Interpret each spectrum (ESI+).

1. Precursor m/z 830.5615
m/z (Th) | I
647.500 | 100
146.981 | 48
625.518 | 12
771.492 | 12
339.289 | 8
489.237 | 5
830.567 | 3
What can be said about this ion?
Ion C46H82NNaO8P+, likely [M+Na]+ of C46H82NO8P; structure open. Class: Glycerophospholipids. (p = 0.78). It comes off at 3142 s.
Fragment ions: 146.981 C2H5NaO4P+; 339.289 C21H39O3+; 489.237 C25H39NaO6P+; 771.492 C43H73NaO8P+ (C3H9N lost); 830.567 precursor

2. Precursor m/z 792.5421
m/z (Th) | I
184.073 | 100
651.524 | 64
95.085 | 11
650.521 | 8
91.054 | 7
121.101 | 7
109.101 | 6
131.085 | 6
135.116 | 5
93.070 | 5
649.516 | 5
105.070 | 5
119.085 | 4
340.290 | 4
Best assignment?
Precursor loses C2H8NO4P to 651.524. By mass alone: 135.116 C10H15+, 131.085 C10H11+, 121.101 C9H13+, 109.101 C8H13+, 95.085 C7H11+, 93.070 C7H9+, 91.054 C7H7+. No formula scored well. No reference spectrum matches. It comes off at 3148 s.

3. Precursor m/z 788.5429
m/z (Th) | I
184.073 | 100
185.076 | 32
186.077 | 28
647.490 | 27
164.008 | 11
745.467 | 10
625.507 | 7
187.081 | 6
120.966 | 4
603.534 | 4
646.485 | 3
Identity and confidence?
Likely the lipid PS 36:2 (C42H78NO10P, [M+H]+). (p = 0.88). It comes off at 3150 s.
Fragment ions: 184.073 C5H15NO4P+; 603.534 C39H71O4+; 647.490 C39H67O7+

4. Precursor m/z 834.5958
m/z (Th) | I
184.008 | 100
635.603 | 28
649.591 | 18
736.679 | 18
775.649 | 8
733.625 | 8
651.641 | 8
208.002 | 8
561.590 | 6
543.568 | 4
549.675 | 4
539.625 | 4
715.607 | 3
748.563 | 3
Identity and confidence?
Ion formula probably C48H85NO8P+. This scan alone may not settle the call. It comes off at 3151 s.

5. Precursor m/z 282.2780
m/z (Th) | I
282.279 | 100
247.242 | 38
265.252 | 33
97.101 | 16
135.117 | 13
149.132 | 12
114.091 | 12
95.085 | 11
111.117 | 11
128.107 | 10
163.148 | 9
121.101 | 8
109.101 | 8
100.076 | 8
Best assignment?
Tentatively the lipid FA 18:1 amide (C18H35NO, [M+H]+). (p = 0.53). It comes off at 3156 s.
Fragment ions: 95.085 C7H11+; 97.101 C7H13+; 100.076 C5H10NO+; 109.101 C8H13+; 111.117 C8H15+; 114.091 C6H12NO+; 121.101 C9H13+; 128.107 C7H14NO+; 135.117 C10H15+; 149.132 C11H17+; 247.242 C18H31+ (H2O + NH3 lost); 265.252 C18H33O+ (NH3 lost); 282.279 precursor

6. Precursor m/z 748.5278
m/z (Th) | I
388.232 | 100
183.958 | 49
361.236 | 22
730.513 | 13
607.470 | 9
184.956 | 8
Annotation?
Ion formula probably C43H75NO7P+. This scan alone may not settle the call. It comes off at 3158 s.

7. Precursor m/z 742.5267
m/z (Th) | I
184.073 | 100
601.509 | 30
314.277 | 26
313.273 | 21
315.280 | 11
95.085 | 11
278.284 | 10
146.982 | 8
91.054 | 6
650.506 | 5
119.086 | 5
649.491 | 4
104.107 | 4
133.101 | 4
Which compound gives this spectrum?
Ion formula probably C41H75NO8P+. What was isolated is the M+2 isotope of that ion. (p = 0.50). It comes off at 3169 s.

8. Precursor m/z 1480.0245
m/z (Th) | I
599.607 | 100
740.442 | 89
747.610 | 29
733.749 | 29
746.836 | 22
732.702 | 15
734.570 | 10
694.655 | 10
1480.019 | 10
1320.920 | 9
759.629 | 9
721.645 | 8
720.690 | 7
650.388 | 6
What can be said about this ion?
Ion formula probably C82H149N2O16P2+. This ion alone may not settle the call. Much of the strong signal is not assigned to this ion. It comes off at 3175 s.

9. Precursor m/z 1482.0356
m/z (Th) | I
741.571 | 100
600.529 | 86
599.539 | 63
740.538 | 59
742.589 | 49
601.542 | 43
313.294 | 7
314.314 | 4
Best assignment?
Ion formula probably C83H151O17P2+. This scan alone may not settle the call. Much of the strong signal is not assigned to this ion. It comes off at 3178 s.

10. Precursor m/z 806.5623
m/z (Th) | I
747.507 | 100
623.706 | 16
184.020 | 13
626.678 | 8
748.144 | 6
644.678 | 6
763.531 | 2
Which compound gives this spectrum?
Ion formula probably C46H81NO8P+. This scan alone may not settle the call. Much of the strong signal is not assigned to this ion. It comes off at 3187 s.

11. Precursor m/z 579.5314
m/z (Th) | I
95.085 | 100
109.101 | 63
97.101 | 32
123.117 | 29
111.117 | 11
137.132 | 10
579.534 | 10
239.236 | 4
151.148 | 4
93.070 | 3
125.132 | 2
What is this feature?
Ion formula probably C37H71O4+. It comes off at 3193 s.
Fragment ions: 95.085 C7H11+; 97.101 C7H13+; 109.101 C8H13+; 111.117 C8H15+; 123.117 C9H15+; 137.132 C10H17+; 579.534 precursor

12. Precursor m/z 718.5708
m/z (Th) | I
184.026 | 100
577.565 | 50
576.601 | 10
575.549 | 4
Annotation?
Ion formula probably C40H81NO7P+. This scan alone may not settle the call. It comes off at 3196 s.

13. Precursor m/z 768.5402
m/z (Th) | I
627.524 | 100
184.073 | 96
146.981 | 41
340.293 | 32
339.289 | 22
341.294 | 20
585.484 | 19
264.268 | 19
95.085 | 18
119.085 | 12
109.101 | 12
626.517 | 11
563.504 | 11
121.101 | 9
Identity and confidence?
Precursor loses C2H8NO4P to 627.524. By mass alone: 121.101 C9H13+, 119.085 C9H11+, 109.101 C8H13+, 95.085 C7H11+. No formula scored well. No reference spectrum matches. It comes off at 3196 s.

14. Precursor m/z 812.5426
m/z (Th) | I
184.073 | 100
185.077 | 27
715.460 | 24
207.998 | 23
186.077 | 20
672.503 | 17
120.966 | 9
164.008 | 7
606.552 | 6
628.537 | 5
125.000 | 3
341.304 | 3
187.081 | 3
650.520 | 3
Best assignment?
Likely the lipid PS 38:4 (C44H78NO10P, [M+H]+). (p = 0.77). It comes off at 3202 s.
Fragment ions: 184.073 C5H15NO4P+

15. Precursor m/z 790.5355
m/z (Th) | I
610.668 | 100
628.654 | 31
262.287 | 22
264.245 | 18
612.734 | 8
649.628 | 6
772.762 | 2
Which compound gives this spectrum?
Ion formula probably C45H77NO8P+. This scan alone may not settle the call. Much of the strong signal is not assigned to this ion. It comes off at 3204 s.

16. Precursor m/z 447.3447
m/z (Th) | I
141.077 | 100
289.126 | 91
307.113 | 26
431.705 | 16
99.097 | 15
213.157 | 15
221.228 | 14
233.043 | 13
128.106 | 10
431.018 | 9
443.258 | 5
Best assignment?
Ion formula probably C28H47O4+. This scan alone may not settle the call. Much of the strong signal is not assigned to this ion. It comes off at 3208 s.

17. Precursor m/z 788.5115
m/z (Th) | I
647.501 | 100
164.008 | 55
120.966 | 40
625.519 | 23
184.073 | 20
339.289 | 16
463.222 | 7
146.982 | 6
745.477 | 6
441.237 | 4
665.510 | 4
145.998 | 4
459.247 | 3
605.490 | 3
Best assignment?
Ion C43H76NNaO8P+, likely [M+Na]+ of C43H76NO8P; structure open. Class: Glycerophospholipids. (p = 0.83). It comes off at 3218 s.
Fragment ions: 146.982 C2H5NaO4P+; 164.008 C2H8NNaO4P+; 339.289 C21H39O3+; 745.477 C41H71NaO8P+ (C2H5N lost)

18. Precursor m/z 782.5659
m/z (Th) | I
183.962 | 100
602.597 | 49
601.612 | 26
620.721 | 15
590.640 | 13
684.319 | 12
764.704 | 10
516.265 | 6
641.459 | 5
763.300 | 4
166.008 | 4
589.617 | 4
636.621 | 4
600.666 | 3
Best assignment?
Ion formula probably C44H81NO8P+. It comes off at 3222 s.

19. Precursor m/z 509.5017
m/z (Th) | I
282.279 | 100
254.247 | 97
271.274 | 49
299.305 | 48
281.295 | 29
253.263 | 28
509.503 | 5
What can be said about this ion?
[M+H]+ of C32H64N2O2; probably N-[2-(tetradecanoylamino)ethyl]hexadecanamide, CCCCCCCCCCCCCCCC(=O)NCCNC(=O)CCCCCCCCCCCCC or a near isomer. Class: Fatty Acyls. (p = 0.79). It comes off at 3224 s.
Candidates for C32H64N2O2 [M+H]+, with the chance of each: N-[2-(tetradecanoylamino)ethyl]hexadecanamide, CCCCCCCCCCCCCCCC(=O)NCCNC(=O)CCCCCCCCCCCCC, p=0.79; something else, p=0.21
Fragment ions: 253.263 C16H33N2+; 254.247 C16H32NO+; 271.274 C16H35N2O+; 281.295 C18H37N2+; 282.279 C18H36NO+; 299.305 C18H39N2O+; 509.503 precursor

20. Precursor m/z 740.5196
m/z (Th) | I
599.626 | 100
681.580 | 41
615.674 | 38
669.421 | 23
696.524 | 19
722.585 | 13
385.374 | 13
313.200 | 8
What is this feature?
Ion formula probably C41H75NO8P+. This scan alone may not settle the call. Much of the strong signal is not assigned to this ion. It comes off at 3226 s.

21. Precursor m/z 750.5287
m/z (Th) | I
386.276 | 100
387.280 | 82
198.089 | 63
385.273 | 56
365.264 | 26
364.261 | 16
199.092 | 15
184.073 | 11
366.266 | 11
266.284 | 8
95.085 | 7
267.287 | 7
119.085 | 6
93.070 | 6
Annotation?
By mass alone: 119.085 C9H11+, 95.085 C7H11+, 93.070 C7H9+. No formula scored well. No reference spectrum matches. It comes off at 3249 s.

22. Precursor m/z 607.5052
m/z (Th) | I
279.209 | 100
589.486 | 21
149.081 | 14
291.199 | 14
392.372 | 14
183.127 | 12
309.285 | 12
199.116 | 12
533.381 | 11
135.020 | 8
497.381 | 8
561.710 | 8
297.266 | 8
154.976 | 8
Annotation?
Ion formula probably C41H67O3+. It comes off at 3256 s.

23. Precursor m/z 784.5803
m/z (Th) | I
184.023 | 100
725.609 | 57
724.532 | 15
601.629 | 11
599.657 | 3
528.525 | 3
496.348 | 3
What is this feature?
Tentatively the lipid PC 36:3 (C44H82NO8P, [M+H]+). (p = 0.61). It comes off at 3261 s.
Fragment ions: 184.023 C7H6NO5+; 601.629 C42H81O+

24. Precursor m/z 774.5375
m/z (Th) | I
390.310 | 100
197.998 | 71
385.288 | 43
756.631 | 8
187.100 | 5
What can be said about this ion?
Ion formula probably C45H77NO7P+. Class: Glycerophospholipids. This scan alone may not settle the call. (p = 0.86). It comes off at 3268 s.
Fragment ions: 385.288 C29H37+; 390.310 C25H42O3+•

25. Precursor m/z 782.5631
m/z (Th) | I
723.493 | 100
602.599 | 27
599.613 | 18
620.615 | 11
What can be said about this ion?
Likely the lipid PC 34:1 (C42H82NO8P, [M+Na]+). (p = 0.72). It comes off at 3282 s.
Fragment ions: 723.493 C39H73NaO8P+ (C3H9N lost)

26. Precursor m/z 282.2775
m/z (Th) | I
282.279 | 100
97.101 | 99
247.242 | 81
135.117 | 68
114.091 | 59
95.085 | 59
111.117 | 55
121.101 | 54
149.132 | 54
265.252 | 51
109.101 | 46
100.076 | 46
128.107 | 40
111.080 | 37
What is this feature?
Tentatively the lipid FA 18:1 amide (C18H35NO, [M+H]+). (p = 0.53). It comes off at 3283 s.
Fragment ions: 95.085 C7H11+; 97.101 C7H13+; 100.076 C5H10NO+; 109.101 C8H13+; 111.080 C7H11O+; 111.117 C8H15+; 114.091 C6H12NO+; 121.101 C9H13+; 128.107 C7H14NO+; 135.117 C10H15+; 149.132 C11H17+; 247.242 C18H31+ (H2O + NH3 lost); 265.252 C18H33O+ (NH3 lost); 282.279 precursor

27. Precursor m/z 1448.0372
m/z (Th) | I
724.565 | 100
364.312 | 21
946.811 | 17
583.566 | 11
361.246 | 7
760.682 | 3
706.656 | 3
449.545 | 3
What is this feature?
Ion formula probably C82H149N2O14P2+. This ion alone may not settle the call. Much of the strong signal is not assigned to this ion. It comes off at 3295 s.

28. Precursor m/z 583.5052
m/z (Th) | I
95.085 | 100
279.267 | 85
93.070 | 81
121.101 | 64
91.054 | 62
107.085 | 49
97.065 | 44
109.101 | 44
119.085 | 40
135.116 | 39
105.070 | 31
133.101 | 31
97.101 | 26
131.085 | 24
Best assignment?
Ion formula probably C39H67O3+. (p = 0.51). It comes off at 3296 s.
Fragment ions: 91.054 C7H7+; 93.070 C7H9+; 95.085 C7H11+; 97.065 C6H9O+; 97.101 C7H13+; 105.070 C8H9+; 107.085 C8H11+; 109.101 C8H13+; 119.085 C9H11+; 121.101 C9H13+; 131.085 C10H11+; 133.101 C10H13+; 135.116 C10H15+; 279.267 C19H35O+

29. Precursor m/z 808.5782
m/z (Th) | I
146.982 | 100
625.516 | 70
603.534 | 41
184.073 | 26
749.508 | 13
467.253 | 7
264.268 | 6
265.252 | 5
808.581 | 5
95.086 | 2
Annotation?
Tentatively the lipid PC 36:2 (C44H84NO8P, [M+Na]+). This scan alone may not settle the call. (p = 0.64). It comes off at 3301 s.
Fragment ions: 146.982 C2H5NaO4P+; 264.268 C18H34N+; 265.252 C18H33O+; 467.253 C23H41NaO6P+; 749.508 C41H75NaO8P+ (C3H9N lost); 808.581 precursor

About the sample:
Source: Mus musculus
Acquired on: LTQ Orbitrap Velos
Preparation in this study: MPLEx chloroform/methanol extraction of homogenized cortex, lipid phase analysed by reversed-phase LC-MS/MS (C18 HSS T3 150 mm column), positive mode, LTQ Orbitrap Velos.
Sample metadata: treatment: mock (PBS); material: brain cortex; strain: C57BL/6J; time: 1 days; extract: MPLEx chloroform/methanol, lipid phase; method: LC-MS/MS lipidomics, positive mode, C18 150 mm
Data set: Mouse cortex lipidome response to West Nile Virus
Keywords: omics, lipidomics, WNV
Repository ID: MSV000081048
